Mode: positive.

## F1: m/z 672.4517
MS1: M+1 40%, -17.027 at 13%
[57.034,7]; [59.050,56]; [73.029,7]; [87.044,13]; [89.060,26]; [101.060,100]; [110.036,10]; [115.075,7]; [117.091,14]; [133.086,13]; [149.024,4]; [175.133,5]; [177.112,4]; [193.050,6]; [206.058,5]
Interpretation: Ion formula probably C32H66NO13+. The call may need more than this one scan. (p = 0.69). RT = 13.3 min CE 30.
Fragment ions: 193.050 = C10H9O4+ | 177.112 = C8H17O4+ | 175.133 = C9H19O3+ | 149.024 = C8H5O3+ | 117.091 = C6H13O2+ | 115.075 = C6H11O2+ | 110.036 = C6H6O2+• | 101.060 = C5H9O2+ | 89.060 = C4H9O2+ | 87.044 = C4H7O2+ | 73.029 = C3H5O2+ | 59.050 = C3H7O+ | 57.034 = C3H5O+

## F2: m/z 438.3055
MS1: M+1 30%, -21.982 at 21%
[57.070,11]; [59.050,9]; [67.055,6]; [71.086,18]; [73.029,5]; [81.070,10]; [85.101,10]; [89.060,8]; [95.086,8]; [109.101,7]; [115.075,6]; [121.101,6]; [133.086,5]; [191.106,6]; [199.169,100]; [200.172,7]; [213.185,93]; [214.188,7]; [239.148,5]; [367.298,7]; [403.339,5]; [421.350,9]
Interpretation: Ion formula probably C21H44NO8+. (p = 0.69). RT = 13.3 min CE 30.
Fragment ions: 239.148 = C10H23O6+ (C11H21NO2 lost) | 213.185 = C13H25O2+ | 199.169 = C12H23O2+ | 191.106 = C12H15O2+ | 121.101 = C9H13+ | 115.075 = C6H11O2+ | 109.101 = C8H13+ | 95.086 = C7H11+ | 89.060 = C4H9O2+ | 85.101 = C6H13+ | 81.070 = C6H9+ | 73.029 = C3H5O2+ | 71.086 = C5H11+ | 67.055 = C5H7+ | 59.050 = C3H7O+ | 57.070 = C4H9+

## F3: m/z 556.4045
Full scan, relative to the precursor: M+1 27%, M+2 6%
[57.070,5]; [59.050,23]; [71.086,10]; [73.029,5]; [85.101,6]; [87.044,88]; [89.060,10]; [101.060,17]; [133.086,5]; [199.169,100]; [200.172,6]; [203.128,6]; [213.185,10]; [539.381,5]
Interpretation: Candidate ion formulas, none certain: C27H58NO10+ (score 0.76, explains 92%). The first would be C27H54O10 as [M+NH4]+. Under C27H58NO10+: main product ions: 539.381 C27H55O10+, 213.185 C13H25O2+, 203.128 C10H19O4+, 199.169 C12H23O2+, 101.060 C5H9O2+, 89.060 C4H9O2+, 87.044 C4H7O2+, 85.101 C6H13+, 73.029 C3H5O2+, 71.086 C5H11+, 59.050 C3H7O+, 57.070 C4H9+. RT = 13.3 min CE 30.

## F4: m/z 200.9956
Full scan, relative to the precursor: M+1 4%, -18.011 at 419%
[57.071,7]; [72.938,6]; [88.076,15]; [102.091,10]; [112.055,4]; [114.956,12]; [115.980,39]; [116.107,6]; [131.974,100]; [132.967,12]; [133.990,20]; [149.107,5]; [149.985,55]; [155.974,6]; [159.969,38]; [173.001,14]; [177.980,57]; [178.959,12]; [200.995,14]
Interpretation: Probably not a sample metabolite as such: iron adduct ion, FeC5H9N2O3+. (p = 0.93). RT = 13.3 min CE 30.

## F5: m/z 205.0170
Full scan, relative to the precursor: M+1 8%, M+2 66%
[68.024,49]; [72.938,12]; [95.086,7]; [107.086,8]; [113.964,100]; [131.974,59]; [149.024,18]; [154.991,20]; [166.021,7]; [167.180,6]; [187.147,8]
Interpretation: Likely inorganic or metal-containing ion. (p = 0.80). RT = 13.3 min CE 30.

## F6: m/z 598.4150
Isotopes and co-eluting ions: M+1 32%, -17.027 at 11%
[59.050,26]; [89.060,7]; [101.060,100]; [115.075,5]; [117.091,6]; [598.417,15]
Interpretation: Candidate ion formulas, none certain: C29H60NO11+ (score 0.49, explains 93%). Small ions: 117.091 C6H13O2+, 115.075 C6H11O2+, 101.060 C5H9O2+, 89.060 C4H9O2+, 59.050 C3H7O+. RT = 13.3 min CE 30.

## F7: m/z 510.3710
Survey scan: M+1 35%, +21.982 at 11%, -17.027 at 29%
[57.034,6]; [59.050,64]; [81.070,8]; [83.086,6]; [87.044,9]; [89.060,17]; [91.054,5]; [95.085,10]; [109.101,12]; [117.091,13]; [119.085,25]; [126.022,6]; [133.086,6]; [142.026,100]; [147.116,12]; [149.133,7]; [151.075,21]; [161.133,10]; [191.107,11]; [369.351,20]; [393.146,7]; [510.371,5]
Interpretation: [M+H]+ of C29H52NO4P; a weak lead is CC(C)CCCC(C)C1CCC2C3CC=C4CC(OP(=O)(O)OCCN)CCC4(C)C3CCC12C or something close to it. Likely class: Steroids and steroid derivatives. (p = 0.54). RT = 13.3 min CE 30.
Fragment ions: 510.371 = C29H53NO4P+ precursor | 369.351 = C27H45+ (C2H8NO4P lost) | 161.133 = C12H17+ | 149.133 = C11H17+ | 147.116 = C11H15+ | 142.026 = C2H9NO4P+ | 119.085 = C9H11+ | 109.101 = C8H13+ | 95.085 = C7H11+ | 91.054 = C7H7+ | 83.086 = C6H11+ | 81.070 = C6H9+ | 59.050 = C3H7O+ | 57.034 = C3H5O+

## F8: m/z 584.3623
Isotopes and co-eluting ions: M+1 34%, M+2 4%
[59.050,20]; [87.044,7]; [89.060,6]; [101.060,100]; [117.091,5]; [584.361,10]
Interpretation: Candidate ion formulas, none certain: C31H54NO7S+ (score 0.48, explains 96%); C27H54NO12+ (score 0.44, explains 96%). Small ions: 101.060 C5H9O2+, 89.060 C4H9O2+, 87.044 C4H7O2+, 59.050 C3H7O+. RT = 13.3 min CE 30.

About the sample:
Instrument: Thermo Scientific Q Exactive Plus
Repository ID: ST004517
